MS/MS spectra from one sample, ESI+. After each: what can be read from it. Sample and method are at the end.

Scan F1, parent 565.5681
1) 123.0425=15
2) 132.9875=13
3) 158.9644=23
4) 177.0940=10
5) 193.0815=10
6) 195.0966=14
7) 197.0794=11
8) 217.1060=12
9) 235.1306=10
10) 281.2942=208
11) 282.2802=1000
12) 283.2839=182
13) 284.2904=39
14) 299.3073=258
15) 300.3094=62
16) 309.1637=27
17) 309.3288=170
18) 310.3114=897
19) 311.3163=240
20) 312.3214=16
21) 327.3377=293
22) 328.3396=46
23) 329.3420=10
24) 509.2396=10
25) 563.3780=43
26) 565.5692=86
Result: Best ion formula, uncertain: C36H73N2O2+. The call may need more than this one scan. It comes off at 782 s.
Possible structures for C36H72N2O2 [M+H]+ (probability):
N-[2-(hexadecanoylamino)ethyl]octadecanamide, CCCCCCCCCCCCCCCCCC(=O)NCCNC(=O)CCCCCCCCCCCCCCC 11%
CCCCCCCCCCCCCCCC(=O)NCCN(CC)C(=O)CCCCCCCCCCCCCCC (in silico) 5%
something else 84%
Peaks:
281.2942 = C18H37N2+
282.2802 = C18H36NO+
310.3114 = C20H40NO+
327.3377 = C20H43N2O+
565.5692 = precursor

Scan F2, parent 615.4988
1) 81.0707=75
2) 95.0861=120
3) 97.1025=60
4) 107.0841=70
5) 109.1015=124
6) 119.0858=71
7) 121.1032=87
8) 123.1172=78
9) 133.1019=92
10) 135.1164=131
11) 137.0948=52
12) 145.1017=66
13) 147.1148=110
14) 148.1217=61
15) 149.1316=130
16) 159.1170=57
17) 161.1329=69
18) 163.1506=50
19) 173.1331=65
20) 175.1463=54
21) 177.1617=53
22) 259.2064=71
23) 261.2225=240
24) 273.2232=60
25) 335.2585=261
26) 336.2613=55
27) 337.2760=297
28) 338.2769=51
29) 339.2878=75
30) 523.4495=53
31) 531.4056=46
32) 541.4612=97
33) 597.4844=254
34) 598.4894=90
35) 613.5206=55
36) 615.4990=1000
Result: The ion is C39H67O5+. It comes off at 629 s.

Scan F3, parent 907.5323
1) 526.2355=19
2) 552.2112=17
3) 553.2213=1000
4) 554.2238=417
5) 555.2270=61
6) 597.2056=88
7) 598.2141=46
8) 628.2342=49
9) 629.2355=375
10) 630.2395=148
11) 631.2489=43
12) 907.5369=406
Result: Best ion formula, uncertain: C55H72N4NaO6+. It comes off at 782 s.
Possible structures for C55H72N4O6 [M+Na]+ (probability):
Pheophytin-b, C=Cc1c(C)c2cc3nc(c4c5[nH]c(cc6nc(cc1[nH]2)C(C=O)=C6CC)c(C)c5C(=O)C4C(=O)OC)C(CCC(=O)OCC=C(C)CCCC(C)CCCC(C)CCCC(C)C)C3C 13%
something else 87%
Peaks:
629.2355 = C35H34N4NaO6+
907.5369 = precursor

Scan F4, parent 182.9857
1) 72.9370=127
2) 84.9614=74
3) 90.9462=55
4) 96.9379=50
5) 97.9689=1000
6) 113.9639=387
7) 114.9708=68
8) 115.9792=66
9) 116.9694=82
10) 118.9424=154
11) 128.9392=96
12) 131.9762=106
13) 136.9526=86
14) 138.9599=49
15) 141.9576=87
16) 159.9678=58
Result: Likely inorganic or metal-containing ion. It comes off at 833 s.

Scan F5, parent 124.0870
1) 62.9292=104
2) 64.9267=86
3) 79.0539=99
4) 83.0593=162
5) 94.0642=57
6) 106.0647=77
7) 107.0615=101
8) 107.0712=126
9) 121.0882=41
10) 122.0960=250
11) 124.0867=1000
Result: Best ion formula, uncertain: C6H10N3+. It comes off at 789 s.

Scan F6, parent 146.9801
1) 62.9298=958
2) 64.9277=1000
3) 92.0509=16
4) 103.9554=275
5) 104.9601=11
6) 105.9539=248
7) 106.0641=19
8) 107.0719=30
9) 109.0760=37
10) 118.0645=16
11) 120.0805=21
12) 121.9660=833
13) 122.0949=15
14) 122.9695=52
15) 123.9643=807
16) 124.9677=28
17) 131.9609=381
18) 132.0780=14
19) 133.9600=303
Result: Likely inorganic or metal-containing ion. It comes off at 789 s.

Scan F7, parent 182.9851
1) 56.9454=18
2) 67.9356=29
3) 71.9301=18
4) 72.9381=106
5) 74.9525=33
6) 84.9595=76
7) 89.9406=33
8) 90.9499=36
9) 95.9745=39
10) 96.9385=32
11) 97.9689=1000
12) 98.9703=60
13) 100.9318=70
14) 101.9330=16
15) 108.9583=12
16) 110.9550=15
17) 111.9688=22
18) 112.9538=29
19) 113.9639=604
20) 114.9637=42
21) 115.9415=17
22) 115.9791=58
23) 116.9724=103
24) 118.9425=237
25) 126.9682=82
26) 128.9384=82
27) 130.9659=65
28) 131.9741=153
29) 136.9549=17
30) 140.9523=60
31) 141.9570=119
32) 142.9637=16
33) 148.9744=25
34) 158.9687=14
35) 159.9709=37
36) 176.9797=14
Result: Likely inorganic or metal-containing ion. It comes off at 807 s.

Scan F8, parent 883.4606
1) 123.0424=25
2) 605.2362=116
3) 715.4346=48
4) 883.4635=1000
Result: Best ion formula, uncertain: C50H68NaO12+. It comes off at 653 s.
Peaks:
123.0424 = C5H8NaO2+
883.4635 = precursor

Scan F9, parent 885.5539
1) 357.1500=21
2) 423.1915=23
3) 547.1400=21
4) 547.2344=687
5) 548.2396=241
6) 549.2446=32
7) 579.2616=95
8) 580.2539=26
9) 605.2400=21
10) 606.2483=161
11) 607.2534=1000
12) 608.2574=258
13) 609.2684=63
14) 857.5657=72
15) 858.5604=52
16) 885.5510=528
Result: Ion C55H73N4O6+, likely [M+H]+ of C55H72N4O6; structure open. Class: Tetrapyrroles and derivatives. It comes off at 780 s.
Possible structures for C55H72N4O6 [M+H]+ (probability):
C=CC1=C(C)C2=NC1=CC1=NC(=C(CC)C1=CO)C=c1[nH]c3c(c1C)C(=O)C(C(=O)OC)C=3C1=NC(=C2)C(C)C1CCC(=O)OCC=C(C)CCCC(C)CCCC(C)CCCC(C)C 30%
C=CC1=C(C)C2=NC1=CC1=NC(=CC3=NC4=C(C5=NC(=C2)C(C)C5CCC(=O)OCC=C(C)CCCC(C)CCCC(C)CCCC(C)C)C(O)(C(=O)OC)C(=O)C4=C3C)C(CC)=C1C 7%
C=CC1=C2C=C3N=C(C=c4[nH]c5c(c4C)C(=O)C(C(=O)OC)C=5C4=NC(=CC(=N2)C1=CO)C(C)C4CCC(=O)OCC=C(C)CCCC(C)CCCC(C)CCCC(C)C)C(CC)=C3C 4%
something else 59%
Peaks:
547.2344 = C33H31N4O4+
579.2616 = C34H35N4O5+
606.2483 = C35H34N4O6+•
607.2534 = C35H35N4O6+
609.2684 = C35H37N4O6+
885.5510 = precursor

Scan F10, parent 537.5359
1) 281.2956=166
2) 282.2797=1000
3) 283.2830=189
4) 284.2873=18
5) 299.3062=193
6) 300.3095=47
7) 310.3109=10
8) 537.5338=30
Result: Tentatively N-[2-(hexadecanoylamino)ethyl]hexadecanamide, CCCCCCCCCCCCCCCC(=O)NCCNC(=O)CCCCCCCCCCCCCCC or a related isomer (C34H68N2O2, [M+H]+). Class: Fatty Acyls. It comes off at 717 s.
Possible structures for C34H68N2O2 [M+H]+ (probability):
N-[2-(hexadecanoylamino)ethyl]hexadecanamide, CCCCCCCCCCCCCCCC(=O)NCCNC(=O)CCCCCCCCCCCCCCC 68%
something else 32%
Peaks:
281.2956 = C18H37N2+
282.2797 = C18H36NO+
299.3062 = C18H39N2O+
537.5338 = precursor

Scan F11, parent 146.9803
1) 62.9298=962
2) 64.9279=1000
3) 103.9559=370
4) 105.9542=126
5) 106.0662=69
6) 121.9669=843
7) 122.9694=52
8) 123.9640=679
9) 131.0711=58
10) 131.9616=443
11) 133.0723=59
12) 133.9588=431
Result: Likely inorganic or metal-containing ion. It comes off at 785 s.

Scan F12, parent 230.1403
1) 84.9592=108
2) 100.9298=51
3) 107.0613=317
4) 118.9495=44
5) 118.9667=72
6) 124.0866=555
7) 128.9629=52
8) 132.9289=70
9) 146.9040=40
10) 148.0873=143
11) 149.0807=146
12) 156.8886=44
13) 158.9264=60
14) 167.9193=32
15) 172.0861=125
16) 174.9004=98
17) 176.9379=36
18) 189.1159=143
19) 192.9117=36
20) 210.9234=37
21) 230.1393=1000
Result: Best ion formula, uncertain: C12H16N5+. This scan alone may not settle the call. It comes off at 798 s.
Peaks:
107.0613 = C6H7N2+
124.0866 = C6H10N3+
148.0873 = C8H10N3+ (C4H6N2 lost)
172.0861 = C10H10N3+ (C2H6N2 lost)
230.1393 = precursor

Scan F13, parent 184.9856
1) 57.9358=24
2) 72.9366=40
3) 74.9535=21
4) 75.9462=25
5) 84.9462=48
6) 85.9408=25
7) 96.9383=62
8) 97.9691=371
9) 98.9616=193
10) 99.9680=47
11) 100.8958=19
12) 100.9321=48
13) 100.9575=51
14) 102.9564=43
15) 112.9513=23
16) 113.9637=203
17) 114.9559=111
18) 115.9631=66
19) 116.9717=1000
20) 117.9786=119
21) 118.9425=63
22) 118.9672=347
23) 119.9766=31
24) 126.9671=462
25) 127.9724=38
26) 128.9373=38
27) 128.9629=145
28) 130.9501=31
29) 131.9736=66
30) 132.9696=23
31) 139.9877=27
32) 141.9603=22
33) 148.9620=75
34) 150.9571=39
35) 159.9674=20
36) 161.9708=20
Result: Likely inorganic or metal-containing ion. It comes off at 796 s.

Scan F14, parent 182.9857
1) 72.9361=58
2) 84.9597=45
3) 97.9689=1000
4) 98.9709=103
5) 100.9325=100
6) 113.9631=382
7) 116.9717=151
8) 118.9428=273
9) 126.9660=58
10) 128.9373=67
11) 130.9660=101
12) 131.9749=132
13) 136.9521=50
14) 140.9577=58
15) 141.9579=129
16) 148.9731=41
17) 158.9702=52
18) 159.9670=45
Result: Likely inorganic or metal-containing ion. It comes off at 840 s.

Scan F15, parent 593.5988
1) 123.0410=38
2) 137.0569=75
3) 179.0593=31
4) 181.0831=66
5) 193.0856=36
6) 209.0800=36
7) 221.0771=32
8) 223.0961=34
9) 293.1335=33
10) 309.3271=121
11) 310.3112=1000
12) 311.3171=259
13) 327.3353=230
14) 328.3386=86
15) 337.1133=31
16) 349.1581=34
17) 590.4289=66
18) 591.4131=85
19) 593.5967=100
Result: Best ion formula, uncertain: C38H77N2O2+. This scan alone may not settle the call. It comes off at 708 s.
Possible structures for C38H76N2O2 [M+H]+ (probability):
CCCCCCCCCCCCCCCCCC(=O)NCCNC(=O)CCCCCCCCCCCCCCCCC 27%
CC(C)CCCCCCCCCCCCCCC(=O)NCCNC(=O)CCCCCCCCCCCCCCC(C)C 7%
something else 66%
Peaks:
309.3271 = C20H41N2+
310.3112 = C20H40NO+
327.3353 = C20H43N2O+
593.5967 = precursor

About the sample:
Source given for the study: food metagenome
Instrument: maXis
Method: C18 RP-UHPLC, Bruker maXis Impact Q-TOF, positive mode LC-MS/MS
Material: food and beverage
Extract: ethanol
Dataset: Global Foodomics dataset 3500
